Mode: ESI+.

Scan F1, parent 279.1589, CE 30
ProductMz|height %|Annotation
149.0233|100|C8H5O3+
167.0340|1|
205.0859|2|
Call: C16H23O4+; most likely C16H22O4 as [M+H]+. No structure assigned. Likely class: Benzene and substituted derivatives. Eluted at 3.6 min.
Possible structures for C16H22O4 [M+H]+ (probability): Dibutyl phthalate, CCCCOC(=O)c1ccccc1C(=O)OCCCC, p=0.44; Diisobutyl phthalate, CC(C)COC(=O)c1ccccc1C(=O)OCC(C)C, p=0.11; Octyl hydrogen phthalate, CCCCCCCCOC(=O)c1ccccc1C(=O)O, p=0.07; other, p=0.38

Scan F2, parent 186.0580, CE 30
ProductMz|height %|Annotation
93.0574|1|C6H7N+•
106.0651|6|C7H8N+ (CH4O2S lost)
168.0475|3|C8H10NOS+ (H2O lost)
186.0580|100|C8H12NO2S+ precursor
Call: Best ion formula, uncertain: C8H12NO2S+. The call may need more than this one scan. Eluted at 3.6 min.

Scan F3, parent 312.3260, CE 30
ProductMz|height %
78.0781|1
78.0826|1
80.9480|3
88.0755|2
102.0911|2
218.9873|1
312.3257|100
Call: Best ion formula, uncertain: C20H42NO+. Eluted at 3.6 min.

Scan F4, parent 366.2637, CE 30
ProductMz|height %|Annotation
71.0857|6|C5H11+
80.9479|5|
82.9453|1|
88.0758|1|
88.1121|100|C5H14N+
218.1148|2|
Call: Best ion formula, uncertain: C21H36NO4+. Eluted at 3.6 min.

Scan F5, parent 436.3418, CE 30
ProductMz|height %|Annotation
71.0856|19|C5H11+
145.1839|2|
149.0233|100|C8H5O3+
154.1396|2|
167.0341|22|C8H7O4+
218.9983|3|
279.1590|3|
Call: C26H46NO4+; most likely C26H42O4 as [M+NH4]+. No structure assigned. Likely class: Benzene and substituted derivatives. Eluted at 3.6 min.
Possible structures for C26H42O4 [M+NH4]+ (probability): Dinonyl phthalate, CCCCCCCCCOC(=O)c1ccccc1C(=O)OCCCCCCCCC, p=0.11; Octyl decyl phthalate, CCCCCCCCCCOC(=O)c1ccccc1C(=O)OCCCCCCCC, p=0.05; 1-O-heptyl 2-O-undecyl benzene-1,2-dicarboxylate, CCCCCCCCCCCOC(=O)c1ccccc1C(=O)OCCCCCCC, p=0.04; bis(2-ethylheptyl) benzene-1,2-dicarboxylate, CCCCCC(CC)COC(=O)c1ccccc1C(=O)OCC(CC)CCCCC, p=0.03; other, p=0.77

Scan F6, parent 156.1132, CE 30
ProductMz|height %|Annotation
84.0808|15|C5H10N+ (C2H4N2O lost)
111.0916|100|C6H11N2+ (CH3NO lost)
112.0757|5|C6H10NO+ (CH4N2 lost)
156.1132|19|C7H14N3O+ precursor
Call: C7H14N3O+; most likely C7H13N3O as [M+H]+. No structure assigned. Likely class: Carboxylic acids and derivatives. Eluted at 3.7 min.

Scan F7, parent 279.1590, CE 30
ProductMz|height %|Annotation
149.0233|100|C8H5O3+
167.0336|1|
205.0859|2|
Call: C16H23O4+; most likely C16H22O4 as [M+H]+. No structure assigned. Likely class: Benzene and substituted derivatives. Eluted at 3.7 min.
Possible structures for C16H22O4 [M+H]+ (probability): Dibutyl phthalate, CCCCOC(=O)c1ccccc1C(=O)OCCCC, p=0.44; Diisobutyl phthalate, CC(C)COC(=O)c1ccccc1C(=O)OCC(C)C, p=0.09; Octyl hydrogen phthalate, CCCCCCCCOC(=O)c1ccccc1C(=O)O, p=0.06; other, p=0.41

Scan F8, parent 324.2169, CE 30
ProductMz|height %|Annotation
80.9479|7|
149.0232|100|C8H5O3+
201.2080|3|
205.0863|14|
217.8006|5|
290.9690|3|
Call: C18H30NO4+; most likely C18H26O4 as [M+NH4]+. No structure assigned. Likely class: Benzene and substituted derivatives. Eluted at 3.7 min.
Possible structures for C18H26O4 [M+NH4]+ (probability): 1-O-butyl 2-O-hexyl benzene-1,2-dicarboxylate, CCCCCCOC(=O)c1ccccc1C(=O)OCCCC, p=0.12; other, p=0.88

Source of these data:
Organism: Homo sapiens
Mass spectrometer: Thermo Q Exactive HF hybrid Orbitrap
Sample metadata: mass range: lowmz; treatment: fatty acid supplementation; genotype: wild type; time: 12 days; method: reversed phase C18, positive mode; material: iPSC-derived cardiomyocytes
Title: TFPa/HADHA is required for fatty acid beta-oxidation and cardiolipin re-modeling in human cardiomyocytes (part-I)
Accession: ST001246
